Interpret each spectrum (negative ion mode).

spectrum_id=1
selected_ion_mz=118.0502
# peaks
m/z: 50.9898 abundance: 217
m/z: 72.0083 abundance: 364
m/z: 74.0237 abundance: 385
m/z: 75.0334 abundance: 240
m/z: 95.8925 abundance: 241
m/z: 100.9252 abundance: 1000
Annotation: Composition C4H8NO3-; not identified further. RT = 3.3 min CE 57.

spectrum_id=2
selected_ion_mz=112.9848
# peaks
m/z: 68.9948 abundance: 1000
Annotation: Likely Trifluoroacetic acid, O=C(O)C(F)(F)F (C2HF3O2, [M-H]-). Likely class: Carboxylic acids and derivatives. A better scan would help confirm this. RT = 3.3 min CE 57.
Chance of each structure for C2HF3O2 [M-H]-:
  Trifluoroacetic acid, O=C(O)C(F)(F)F, p=77%
  not listed, p=23%
Peaks:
  68.9948 CF3- (CO2 lost)

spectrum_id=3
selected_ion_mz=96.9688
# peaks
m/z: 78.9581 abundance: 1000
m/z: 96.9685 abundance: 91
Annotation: Ion formula probably CH2ClO3-. A better scan would help confirm this. RT = 3.3 min CE 57.
Peaks:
  78.9581 CClO2- (H2O lost)
  96.9685 precursor

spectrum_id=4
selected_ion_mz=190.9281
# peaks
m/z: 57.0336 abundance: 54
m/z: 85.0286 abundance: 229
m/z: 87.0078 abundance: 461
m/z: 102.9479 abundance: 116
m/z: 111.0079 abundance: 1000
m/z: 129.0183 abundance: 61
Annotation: Likely inorganic or metal-containing ion. A better scan would help confirm this. The spectrum may be mixed. RT = 3.3 min CE 57.

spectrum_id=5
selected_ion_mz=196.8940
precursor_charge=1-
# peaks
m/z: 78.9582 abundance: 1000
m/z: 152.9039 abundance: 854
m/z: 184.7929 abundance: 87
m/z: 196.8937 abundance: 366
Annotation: Likely inorganic or metal-containing ion. A better scan would help confirm this. RT = 3.3 min CE 57.

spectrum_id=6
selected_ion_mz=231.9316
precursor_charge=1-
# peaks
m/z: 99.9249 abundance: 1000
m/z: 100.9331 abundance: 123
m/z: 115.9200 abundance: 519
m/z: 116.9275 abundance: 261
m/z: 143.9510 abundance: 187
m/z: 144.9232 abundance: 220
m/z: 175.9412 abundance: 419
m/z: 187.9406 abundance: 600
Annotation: Likely inorganic or metal-containing ion. RT = 3.3 min CE 57.

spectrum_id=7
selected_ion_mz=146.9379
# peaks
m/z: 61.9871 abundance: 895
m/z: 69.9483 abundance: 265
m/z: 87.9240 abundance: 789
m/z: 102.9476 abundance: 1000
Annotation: Likely inorganic or metal-containing ion. RT = 3.3 min CE 57.

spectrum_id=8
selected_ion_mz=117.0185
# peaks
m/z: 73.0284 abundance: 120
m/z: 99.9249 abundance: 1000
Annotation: Ion formula probably C4H5O4-. The spectrum may be mixed. RT = 3.3 min CE 57.

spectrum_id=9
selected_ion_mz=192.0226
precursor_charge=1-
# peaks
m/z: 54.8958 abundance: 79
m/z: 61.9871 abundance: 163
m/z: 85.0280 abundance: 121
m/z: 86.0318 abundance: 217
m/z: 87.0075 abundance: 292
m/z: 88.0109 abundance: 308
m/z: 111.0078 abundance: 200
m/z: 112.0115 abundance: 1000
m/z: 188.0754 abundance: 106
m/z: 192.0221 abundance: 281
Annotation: Composition C6H7O7-; not identified further. The selected precursor is its M+1 isotope peak. RT = 3.4 min CE 57.

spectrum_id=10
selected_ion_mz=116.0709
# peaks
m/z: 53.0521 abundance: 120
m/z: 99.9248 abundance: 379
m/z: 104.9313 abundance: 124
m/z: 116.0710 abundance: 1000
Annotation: Ion formula probably C5H10NO2-. RT = 3.4 min CE 57.

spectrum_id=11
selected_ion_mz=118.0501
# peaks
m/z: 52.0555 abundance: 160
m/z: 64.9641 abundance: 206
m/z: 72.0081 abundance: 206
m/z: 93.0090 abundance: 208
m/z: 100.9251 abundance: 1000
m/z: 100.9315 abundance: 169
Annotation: Composition C4H8NO3-; not identified further. A better scan would help confirm this. Much of the strong signal is not assigned to this ion. RT = 3.4 min CE 57.

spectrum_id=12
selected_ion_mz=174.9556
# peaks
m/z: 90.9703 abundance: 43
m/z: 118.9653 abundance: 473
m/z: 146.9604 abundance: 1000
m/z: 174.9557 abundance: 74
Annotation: Reads as calcium adduct ion (CaC3H3O6-). RT = 3.4 min CE 57.

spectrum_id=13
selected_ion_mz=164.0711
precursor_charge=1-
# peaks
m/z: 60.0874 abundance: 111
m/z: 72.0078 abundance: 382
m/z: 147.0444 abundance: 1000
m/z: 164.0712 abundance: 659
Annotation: C9H10NO2-; most likely C9H11NO2 as [M-H]-. No structure assigned. RT = 3.4 min CE 57.
Chance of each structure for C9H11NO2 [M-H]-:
  Phenylalanine, NC(Cc1ccccc1)C(=O)O, p=30%
  not listed, p=70%
Peaks:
  72.0078 C2H2NO2- (C7H8 lost)
  147.0444 C9H7O2- (NH3 lost)
  164.0712 precursor

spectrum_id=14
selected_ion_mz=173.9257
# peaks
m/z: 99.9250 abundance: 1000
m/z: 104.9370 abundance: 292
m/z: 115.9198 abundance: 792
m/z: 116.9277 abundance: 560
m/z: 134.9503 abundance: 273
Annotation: Likely metal adduct ion. RT = 3.4 min CE 57.

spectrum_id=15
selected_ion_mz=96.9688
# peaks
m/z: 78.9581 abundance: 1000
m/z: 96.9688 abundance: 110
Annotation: Likely inorganic or metal-containing ion. RT = 3.4 min CE 57.

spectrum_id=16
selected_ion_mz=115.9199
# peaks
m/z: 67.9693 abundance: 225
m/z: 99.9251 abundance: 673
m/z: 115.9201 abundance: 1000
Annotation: Likely inorganic or metal-containing ion. A better scan would help confirm this. The spectrum may be mixed. RT = 3.4 min CE 57.

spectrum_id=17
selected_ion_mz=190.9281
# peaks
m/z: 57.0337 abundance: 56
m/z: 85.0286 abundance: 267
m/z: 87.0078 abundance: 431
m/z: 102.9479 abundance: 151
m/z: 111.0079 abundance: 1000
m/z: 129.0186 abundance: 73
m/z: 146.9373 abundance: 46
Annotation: Likely inorganic or metal-containing ion. A better scan would help confirm this. The spectrum may be mixed. RT = 3.4 min CE 57.

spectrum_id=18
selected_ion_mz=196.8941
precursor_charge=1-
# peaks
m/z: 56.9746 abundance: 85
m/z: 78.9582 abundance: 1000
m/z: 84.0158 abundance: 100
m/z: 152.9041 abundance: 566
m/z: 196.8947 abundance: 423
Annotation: Likely inorganic or metal-containing ion. RT = 3.4 min CE 57.

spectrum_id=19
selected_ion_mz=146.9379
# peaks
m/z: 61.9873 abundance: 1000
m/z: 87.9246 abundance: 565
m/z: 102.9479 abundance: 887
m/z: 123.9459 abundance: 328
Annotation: Likely inorganic or metal-containing ion. RT = 3.4 min CE 57.

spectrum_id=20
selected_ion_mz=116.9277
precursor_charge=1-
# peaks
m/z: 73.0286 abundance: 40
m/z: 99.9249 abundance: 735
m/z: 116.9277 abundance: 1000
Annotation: Likely inorganic or metal-containing ion. RT = 3.4 min CE 57.

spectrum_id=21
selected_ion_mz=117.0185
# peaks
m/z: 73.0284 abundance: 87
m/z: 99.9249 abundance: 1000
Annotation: Ion formula probably C4H5O4-. The spectrum may be mixed. RT = 3.4 min CE 57.

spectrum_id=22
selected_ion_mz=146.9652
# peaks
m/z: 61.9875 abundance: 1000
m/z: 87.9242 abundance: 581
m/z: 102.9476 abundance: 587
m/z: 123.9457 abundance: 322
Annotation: Likely inorganic or metal-containing ion. The spectrum may be mixed. RT = 3.4 min CE 57.

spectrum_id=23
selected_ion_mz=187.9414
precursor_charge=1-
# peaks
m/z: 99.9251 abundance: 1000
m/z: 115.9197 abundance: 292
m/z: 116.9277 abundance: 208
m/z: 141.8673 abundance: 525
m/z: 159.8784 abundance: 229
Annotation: Likely inorganic or metal-containing ion. RT = 3.4 min CE 57.

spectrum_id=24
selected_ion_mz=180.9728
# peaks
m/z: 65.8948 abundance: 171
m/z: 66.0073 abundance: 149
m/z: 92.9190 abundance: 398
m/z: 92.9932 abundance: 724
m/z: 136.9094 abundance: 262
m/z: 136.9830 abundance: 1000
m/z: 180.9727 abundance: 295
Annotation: Likely inorganic or metal-containing ion. RT = 3.4 min CE 57.

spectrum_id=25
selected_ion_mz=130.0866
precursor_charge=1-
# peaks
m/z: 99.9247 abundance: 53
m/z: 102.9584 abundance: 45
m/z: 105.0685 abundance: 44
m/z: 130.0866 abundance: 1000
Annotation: Ion formula probably C6H12NO2-. RT = 3.4 min CE 57.

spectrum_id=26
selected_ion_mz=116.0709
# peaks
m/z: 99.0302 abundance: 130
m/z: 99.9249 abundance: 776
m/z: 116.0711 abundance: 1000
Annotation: Ion formula probably C5H10NO2-. A better scan would help confirm this. RT = 3.4 min CE 57.

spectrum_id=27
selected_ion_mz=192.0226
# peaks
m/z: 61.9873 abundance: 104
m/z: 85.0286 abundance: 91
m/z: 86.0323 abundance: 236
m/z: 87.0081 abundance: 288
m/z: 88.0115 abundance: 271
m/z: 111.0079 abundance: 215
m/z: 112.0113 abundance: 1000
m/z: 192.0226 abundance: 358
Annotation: Ion formula probably C6H7O7-. The selected precursor is its M+1 isotope peak. RT = 3.4 min CE 57.

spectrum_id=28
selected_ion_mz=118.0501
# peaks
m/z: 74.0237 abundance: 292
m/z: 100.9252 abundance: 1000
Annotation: Composition C4H8NO3-; not identified further. A better scan would help confirm this. RT = 3.4 min CE 57.

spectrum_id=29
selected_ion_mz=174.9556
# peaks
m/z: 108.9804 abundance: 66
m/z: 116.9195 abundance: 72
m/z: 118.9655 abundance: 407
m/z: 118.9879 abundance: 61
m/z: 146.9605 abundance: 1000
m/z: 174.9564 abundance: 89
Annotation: Reads as calcium adduct ion (CaC3H3O6-). A better scan would help confirm this. RT = 3.5 min CE 57.

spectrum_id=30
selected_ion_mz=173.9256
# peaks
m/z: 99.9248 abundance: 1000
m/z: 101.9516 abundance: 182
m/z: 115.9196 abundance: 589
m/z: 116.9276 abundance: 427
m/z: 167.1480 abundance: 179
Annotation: Likely metal adduct ion. RT = 3.5 min CE 57.

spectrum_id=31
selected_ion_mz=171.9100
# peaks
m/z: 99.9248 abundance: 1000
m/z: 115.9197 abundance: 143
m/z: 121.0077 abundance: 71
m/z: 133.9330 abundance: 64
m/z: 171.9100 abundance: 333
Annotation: Likely inorganic or metal-containing ion. RT = 3.5 min CE 57.

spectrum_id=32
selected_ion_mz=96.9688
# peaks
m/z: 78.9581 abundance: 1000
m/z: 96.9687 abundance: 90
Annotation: Ion formula probably CH2ClO3-. A better scan would help confirm this. RT = 3.5 min CE 57.
Peaks:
  78.9581 CClO2- (H2O lost)
  96.9687 precursor

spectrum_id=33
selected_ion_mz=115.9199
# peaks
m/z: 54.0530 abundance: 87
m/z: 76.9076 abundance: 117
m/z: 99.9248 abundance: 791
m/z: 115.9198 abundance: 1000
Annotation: Likely inorganic or metal-containing ion. A better scan would help confirm this. The spectrum may be mixed. RT = 3.5 min CE 57.

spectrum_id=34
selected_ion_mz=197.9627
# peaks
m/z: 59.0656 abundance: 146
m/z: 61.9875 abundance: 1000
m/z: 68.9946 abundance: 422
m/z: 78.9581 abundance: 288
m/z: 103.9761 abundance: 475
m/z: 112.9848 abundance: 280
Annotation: Reads as salt cluster ion (C2NO5F3Na-). RT = 3.5 min CE 57.

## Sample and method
Instrument: Thermo Q Exactive HF hybrid Orbitrap
Sample metadata: run type: pooled QC; chromatography: HILIC; ACQUITY UPLC BEH Amide (150 x 2.1mm,1.7um); sample source: bacterial growth media; material: Media
Title: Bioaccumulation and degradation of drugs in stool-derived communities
